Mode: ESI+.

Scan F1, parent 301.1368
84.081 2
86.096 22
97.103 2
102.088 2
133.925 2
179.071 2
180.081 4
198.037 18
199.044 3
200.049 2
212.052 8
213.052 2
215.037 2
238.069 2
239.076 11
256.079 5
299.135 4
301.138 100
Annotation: C17H21N2OS+; most likely C17H20N2OS as [M+H]+. No structure assigned. Likely class: Benzothiazines. Retention 2.5 min.
Chance of each structure for C17H20N2OS [M+H]+: Promethazine sulfoxide, CC(CN1c2ccccc2S(=O)c2ccccc21)N(C)C (0.35); CNCC(C)CN1c2ccccc2[S+]([O-])c2ccccc21 (0.12); promazine sulfoxide, CN(C)CCCN1c2ccccc2S(=O)c2ccccc21 (0.10); something else (0.43)
Peak formulas, by exact mass: 84.081 C5H10N+; 86.096 C5H12N+; 180.081 C13H10N+; 198.037 C12H8NS+; 199.044 C12H9NS+•; 212.052 C13H10NS+ loss of C4H11NO; 238.069 C15H12NS+ loss of C2H9NO; 239.076 C15H13NS+•; 256.079 C15H14NOS+ loss of C2H7N

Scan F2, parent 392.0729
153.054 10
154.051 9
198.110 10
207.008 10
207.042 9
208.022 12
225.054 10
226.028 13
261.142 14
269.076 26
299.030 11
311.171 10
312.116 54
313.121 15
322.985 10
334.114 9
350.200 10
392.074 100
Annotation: Losses from the precursor: SO3 to 312.116. Fragments with one fitting formula: 153.054 C8H9O3+. Retention 1.7 min.

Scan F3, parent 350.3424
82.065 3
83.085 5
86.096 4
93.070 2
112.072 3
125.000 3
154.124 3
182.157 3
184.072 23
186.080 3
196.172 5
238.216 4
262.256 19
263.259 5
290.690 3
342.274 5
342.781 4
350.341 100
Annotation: Fragments with one fitting formula: 93.070 C7H9+, 86.096 C5H12N+, 83.085 C6H11+, 82.065 C5H8N+. Retention 11.6 min.

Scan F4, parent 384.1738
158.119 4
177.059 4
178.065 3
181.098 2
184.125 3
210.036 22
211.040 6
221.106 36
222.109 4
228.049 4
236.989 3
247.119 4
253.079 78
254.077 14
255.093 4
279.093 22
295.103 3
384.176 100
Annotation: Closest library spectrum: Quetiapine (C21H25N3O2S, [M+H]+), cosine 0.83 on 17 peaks; too weak to name it. Retention 3.4 min.

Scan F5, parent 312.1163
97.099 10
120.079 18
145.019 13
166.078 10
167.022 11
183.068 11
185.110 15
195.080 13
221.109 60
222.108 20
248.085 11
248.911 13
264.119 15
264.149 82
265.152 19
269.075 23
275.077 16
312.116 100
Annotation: Ion formula C17H18N3OS+; adduct and structure open. This scan alone may not settle the call. Retention 2.7 min.

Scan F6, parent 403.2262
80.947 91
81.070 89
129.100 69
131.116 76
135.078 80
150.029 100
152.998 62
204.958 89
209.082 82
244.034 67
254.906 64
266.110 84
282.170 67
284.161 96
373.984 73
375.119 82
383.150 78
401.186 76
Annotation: Fragments with one fitting formula: 81.070 C6H9+. Retention 5.3 min.

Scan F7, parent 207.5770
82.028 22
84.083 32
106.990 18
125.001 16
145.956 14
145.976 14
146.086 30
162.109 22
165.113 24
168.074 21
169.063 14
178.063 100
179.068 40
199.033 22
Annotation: Unassigned. Retention 2.8 min.

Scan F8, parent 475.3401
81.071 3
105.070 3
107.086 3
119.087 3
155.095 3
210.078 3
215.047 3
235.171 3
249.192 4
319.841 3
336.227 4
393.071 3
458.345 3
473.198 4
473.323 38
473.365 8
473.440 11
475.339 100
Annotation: Fragments with one fitting formula: 105.070 C8H9+. Retention 9.3 min.

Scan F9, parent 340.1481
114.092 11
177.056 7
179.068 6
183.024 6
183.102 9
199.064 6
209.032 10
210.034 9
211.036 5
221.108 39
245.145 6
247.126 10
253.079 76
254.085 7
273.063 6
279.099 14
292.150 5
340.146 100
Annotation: [M+H]+ of C19H21N3OS, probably Quetiapine Hydroxy Impurity, OCCN1CCN(C2=Nc3ccccc3Sc3ccccc32)CC1. Likely class: Benzothiazepines. Retention 3.2 min.
Chance of each structure for C19H21N3OS [M+H]+: Quetiapine Hydroxy Impurity, OCCN1CCN(C2=Nc3ccccc3Sc3ccccc32)CC1 (0.70); something else (0.30)
Peak formulas, by exact mass: 114.092 C6H12NO+; 247.126 C14H19N2S+ loss of C5H3NO; 253.079 C15H13N2S+ loss of C4H9NO; 340.146 C19H22N3OS+ precursor

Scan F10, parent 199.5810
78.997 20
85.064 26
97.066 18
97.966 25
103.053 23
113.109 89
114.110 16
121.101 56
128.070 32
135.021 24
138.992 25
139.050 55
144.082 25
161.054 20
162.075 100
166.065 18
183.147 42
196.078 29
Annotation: No annotation. Retention 3.4 min.

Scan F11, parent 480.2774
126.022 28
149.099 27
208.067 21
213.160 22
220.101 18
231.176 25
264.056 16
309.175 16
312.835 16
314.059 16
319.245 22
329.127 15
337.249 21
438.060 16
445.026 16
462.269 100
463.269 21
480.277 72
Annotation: Best ion formula, uncertain: C26H42NO5S+. Retention 3.6 min.

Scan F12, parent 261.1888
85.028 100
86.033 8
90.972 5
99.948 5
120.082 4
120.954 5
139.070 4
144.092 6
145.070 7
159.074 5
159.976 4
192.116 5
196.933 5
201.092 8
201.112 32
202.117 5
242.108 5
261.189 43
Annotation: Best ion formula, uncertain: C13H26NO4+. What was isolated is the M+1 isotope of that ion. Retention 2.4 min.

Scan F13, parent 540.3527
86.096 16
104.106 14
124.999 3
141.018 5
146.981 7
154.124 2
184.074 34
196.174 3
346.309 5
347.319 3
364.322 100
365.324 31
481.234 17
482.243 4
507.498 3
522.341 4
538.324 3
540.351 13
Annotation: Fragments with one fitting formula: 104.106 C5H14NO+, 86.096 C5H12N+. Retention 6.6 min.

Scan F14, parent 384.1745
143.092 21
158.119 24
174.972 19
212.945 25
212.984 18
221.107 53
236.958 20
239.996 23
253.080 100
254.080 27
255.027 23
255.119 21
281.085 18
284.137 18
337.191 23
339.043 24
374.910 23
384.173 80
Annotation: Tentatively Quetiapine, OCCOCCN1CCN(C2=Nc3ccccc3Sc3ccccc32)CC1 (C21H25N3O2S, [M+H]+). Retention 2.9 min.

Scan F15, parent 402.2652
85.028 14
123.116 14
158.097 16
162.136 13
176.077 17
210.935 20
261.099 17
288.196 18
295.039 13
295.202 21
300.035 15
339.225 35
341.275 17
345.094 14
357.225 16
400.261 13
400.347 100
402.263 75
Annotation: Fragments with one fitting formula: 85.028 C4H5O2+. Retention 7.8 min.

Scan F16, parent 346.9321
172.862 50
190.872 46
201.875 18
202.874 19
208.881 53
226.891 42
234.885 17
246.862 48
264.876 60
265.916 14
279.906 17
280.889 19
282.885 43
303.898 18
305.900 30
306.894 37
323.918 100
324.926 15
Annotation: Reads as inorganic or metal-containing ion. Retention 15.0 min.

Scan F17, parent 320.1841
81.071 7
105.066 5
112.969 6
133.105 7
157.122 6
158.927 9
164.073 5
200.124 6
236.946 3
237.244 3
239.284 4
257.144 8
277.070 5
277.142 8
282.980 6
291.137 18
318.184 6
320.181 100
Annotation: Fragments with one fitting formula: 157.122 C9H17O2+, 105.066 C3H9N2O2+. Retention 6.6 min.

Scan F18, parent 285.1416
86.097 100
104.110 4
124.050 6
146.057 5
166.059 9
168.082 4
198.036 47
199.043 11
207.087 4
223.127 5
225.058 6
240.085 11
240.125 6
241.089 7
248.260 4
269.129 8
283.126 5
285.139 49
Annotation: Tentatively Promethazine, CC(CN1c2ccccc2Sc2ccccc21)N(C)C (C17H20N2S, [M+H]+). Likely class: Benzothiazines. Retention 4.0 min.
Chance of each structure for C17H20N2S [M+H]+: Promethazine, CC(CN1c2ccccc2Sc2ccccc21)N(C)C (0.56); promazine, CN(C)CCCN1c2ccccc2Sc2ccccc21 (0.05); something else (0.39)
Peak formulas, by exact mass: 86.097 C5H12N+; 198.036 C12H8NS+ loss of C5H13N; 285.139 C17H21N2S+ precursor

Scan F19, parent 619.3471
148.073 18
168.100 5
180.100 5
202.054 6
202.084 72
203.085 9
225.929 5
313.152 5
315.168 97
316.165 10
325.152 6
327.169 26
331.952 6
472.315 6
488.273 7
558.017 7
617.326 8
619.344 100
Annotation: Tentatively Stercobilinogen, CCC1C(=O)NC(Cc2[nH]c(Cc3[nH]c(CC4NC(=O)C(C)C4CC)c(C)c3CCC(=O)O)c(CCC(=O)O)c2C)C1C (C33H48N4O6, [M+Na]+). Likely class: Tetrapyrroles and derivatives. Retention 5.7 min.
Chance of each structure for C33H48N4O6 [M+Na]+: Stercobilinogen, CCC1C(=O)NC(Cc2[nH]c(Cc3[nH]c(CC4NC(=O)C(C)C4CC)c(C)c3CCC(=O)O)c(CCC(=O)O)c2C)C1C (0.64); something else (0.36)
Peak formulas, by exact mass: 148.073 C7H11NNaO+; 180.100 C8H15NNaO2+; 313.152 C16H22N2NaO3+; 315.168 C16H24N2NaO3+; 316.165 C17H22N3O3+; 325.152 C17H22N2NaO3+; 327.169 C19H23N2O3+; 488.273 C24H39N3NaO6+; 619.344 C33H48N4NaO6+ precursor

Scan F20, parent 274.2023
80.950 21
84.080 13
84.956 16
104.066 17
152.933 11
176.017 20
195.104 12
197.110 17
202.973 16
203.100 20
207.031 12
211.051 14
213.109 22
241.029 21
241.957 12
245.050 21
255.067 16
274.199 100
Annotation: Best ion formula, uncertain: C14H28NO4+. This scan alone may not settle the call. Much of the strong signal is not assigned to this ion. Retention 2.9 min.

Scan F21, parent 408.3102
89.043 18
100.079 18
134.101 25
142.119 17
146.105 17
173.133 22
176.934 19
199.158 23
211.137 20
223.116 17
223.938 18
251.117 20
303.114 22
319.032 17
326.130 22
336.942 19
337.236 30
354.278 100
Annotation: Losses from the precursor: 3 H2O to 354.278. Fragments with one fitting formula: 173.133 C13H17+. Retention 4.2 min.

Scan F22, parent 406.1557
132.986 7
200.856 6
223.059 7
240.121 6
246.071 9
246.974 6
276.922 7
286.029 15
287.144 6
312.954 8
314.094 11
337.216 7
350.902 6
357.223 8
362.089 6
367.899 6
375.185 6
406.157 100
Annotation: Ion formula C21H25N3NaO2S+; adduct and structure open. This ion alone may not settle the call. Retention 3.4 min.

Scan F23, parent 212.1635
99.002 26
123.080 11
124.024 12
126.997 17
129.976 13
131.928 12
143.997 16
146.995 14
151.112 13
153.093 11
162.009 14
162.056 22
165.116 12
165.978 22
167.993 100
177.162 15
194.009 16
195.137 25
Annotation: Losses from the precursor: NH3 to 195.137. Fragments with one fitting formula: 123.080 C8H11O+. Retention 3.9 min.

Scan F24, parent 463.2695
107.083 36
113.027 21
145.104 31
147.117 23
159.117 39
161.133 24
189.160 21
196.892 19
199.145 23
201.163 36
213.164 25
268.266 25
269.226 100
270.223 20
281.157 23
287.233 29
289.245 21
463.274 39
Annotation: Best ion formula, uncertain: C26H39O7+. Retention 5.0 min.

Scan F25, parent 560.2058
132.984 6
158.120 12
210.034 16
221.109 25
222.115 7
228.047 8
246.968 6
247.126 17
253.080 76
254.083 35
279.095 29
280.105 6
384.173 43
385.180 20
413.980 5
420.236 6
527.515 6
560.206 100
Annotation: C27H34N3O8S+; most likely C27H33N3O8S as [M+H]+. No structure assigned. Likely class: Benzothiazepines. Retention 2.9 min.
Chance of each structure for C27H33N3O8S [M+H]+: O=C(O)C1OC(OCCOCCN2CCN(C3=Nc4ccccc4Sc4ccccc43)CC2)C(O)C(O)C1O (in silico) (0.22); something else (0.78)
Peak formulas, by exact mass: 222.115 C9H20NO3S+; 228.047 C13H10NOS+; 247.126 C14H19N2S+; 279.095 C17H15N2S+; 384.173 C21H26N3O2S+; 385.180 C26H25O3+; 560.206 C27H34N3O8S+ precursor

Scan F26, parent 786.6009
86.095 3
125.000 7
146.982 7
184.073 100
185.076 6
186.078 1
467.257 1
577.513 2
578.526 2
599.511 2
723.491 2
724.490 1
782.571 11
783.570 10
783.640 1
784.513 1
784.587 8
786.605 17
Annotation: Ion formula C44H85NO8P+; adduct and structure open. Likely class: Glycerophospholipids. This scan alone may not settle the call. Retention 10.1 min.
Peak formulas, by exact mass: 125.000 C2H6O4P+; 184.073 C5H15NO4P+; 786.605 C44H85NO8P+ precursor

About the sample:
Source: Homo sapiens
Acquired on: maXis 4G
Preparation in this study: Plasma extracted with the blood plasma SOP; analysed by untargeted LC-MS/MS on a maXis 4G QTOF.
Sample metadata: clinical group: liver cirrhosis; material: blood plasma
Title: Nobel twin study blood plasma
